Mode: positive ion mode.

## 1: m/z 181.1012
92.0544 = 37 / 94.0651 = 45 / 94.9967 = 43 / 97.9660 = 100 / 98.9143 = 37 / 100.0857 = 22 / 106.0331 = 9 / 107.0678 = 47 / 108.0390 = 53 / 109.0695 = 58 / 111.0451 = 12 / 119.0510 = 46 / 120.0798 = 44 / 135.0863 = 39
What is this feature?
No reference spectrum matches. No confident formula. Observed at 194 s.

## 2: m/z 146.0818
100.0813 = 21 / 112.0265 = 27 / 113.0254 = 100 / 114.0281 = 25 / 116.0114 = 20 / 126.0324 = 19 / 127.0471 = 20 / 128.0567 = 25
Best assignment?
Best ion formula, uncertain: C6H12NO3+. Much of the strong signal is not assigned to this ion. Observed at 200 s.

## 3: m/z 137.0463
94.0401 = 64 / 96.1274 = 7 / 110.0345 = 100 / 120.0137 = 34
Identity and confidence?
[M+H]+ of C5H4N4O; a weak lead is Allopurinol, Oc1ncnc2n[nH]cc12 or something close to it. Likely class: Pyrazolopyrimidines. (p = 0.52). Observed at 157 s.
Candidates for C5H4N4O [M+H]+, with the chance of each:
  Allopurinol, Oc1ncnc2n[nH]cc12 0.48
  3,5-dihydropyrazolo[3,4-d]pyrimidin-4-one, O=c1[nH]cnc2c1CN=N2 0.12
  none of these 0.40

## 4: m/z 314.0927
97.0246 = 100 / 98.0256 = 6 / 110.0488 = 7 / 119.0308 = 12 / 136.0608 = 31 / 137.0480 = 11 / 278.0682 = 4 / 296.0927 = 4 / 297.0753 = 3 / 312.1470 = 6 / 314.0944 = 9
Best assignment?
Best ion formula, uncertain: C11H16N5O4S+. Much of the strong signal is not assigned to this ion. Observed at 160 s.

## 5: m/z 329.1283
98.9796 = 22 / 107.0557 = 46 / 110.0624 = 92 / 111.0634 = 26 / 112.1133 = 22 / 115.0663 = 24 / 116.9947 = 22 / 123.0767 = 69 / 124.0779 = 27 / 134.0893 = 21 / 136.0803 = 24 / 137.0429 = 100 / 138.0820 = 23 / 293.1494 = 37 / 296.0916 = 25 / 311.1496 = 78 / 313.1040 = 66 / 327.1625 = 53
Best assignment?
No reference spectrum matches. No confident formula. Precursor loses HCl to 293.1494. Observed at 129 s.

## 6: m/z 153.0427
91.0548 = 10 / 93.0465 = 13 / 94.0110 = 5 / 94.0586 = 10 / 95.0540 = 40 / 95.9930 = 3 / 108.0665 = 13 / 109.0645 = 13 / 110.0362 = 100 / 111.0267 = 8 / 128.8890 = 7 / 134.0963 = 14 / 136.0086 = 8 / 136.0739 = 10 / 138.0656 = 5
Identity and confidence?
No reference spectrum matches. No confident formula. Precursor loses HNCO to 110.0362. Observed at 158 s.

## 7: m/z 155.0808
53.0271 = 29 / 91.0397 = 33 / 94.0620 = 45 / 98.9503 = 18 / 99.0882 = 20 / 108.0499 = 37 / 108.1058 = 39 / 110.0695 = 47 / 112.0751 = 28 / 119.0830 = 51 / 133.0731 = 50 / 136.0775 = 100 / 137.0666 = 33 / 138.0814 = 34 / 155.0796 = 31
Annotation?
Best ion formula, uncertain: C7H11N2O2+. A better scan would help confirm this. Much of the strong signal is not assigned to this ion. Observed at 169 s.

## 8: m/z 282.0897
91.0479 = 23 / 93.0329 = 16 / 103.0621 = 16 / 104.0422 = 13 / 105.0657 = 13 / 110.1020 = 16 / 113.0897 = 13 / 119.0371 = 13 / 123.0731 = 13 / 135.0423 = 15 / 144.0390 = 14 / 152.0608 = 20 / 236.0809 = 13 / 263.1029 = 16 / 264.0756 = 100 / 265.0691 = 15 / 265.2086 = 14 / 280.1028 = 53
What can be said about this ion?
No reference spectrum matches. No confident formula. Precursor loses H2O to 264.0756, CH2O2 to 236.0809. Observed at 162 s.

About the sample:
Organism or sample type: Bacteria (unidentified marine isolate)
Acquired on: micrOTOF-Q II
Material: bacterial culture extract
Medium: A1 liquid medium
Extract: ethyl acetate
Insecticidal activity class: B
Method: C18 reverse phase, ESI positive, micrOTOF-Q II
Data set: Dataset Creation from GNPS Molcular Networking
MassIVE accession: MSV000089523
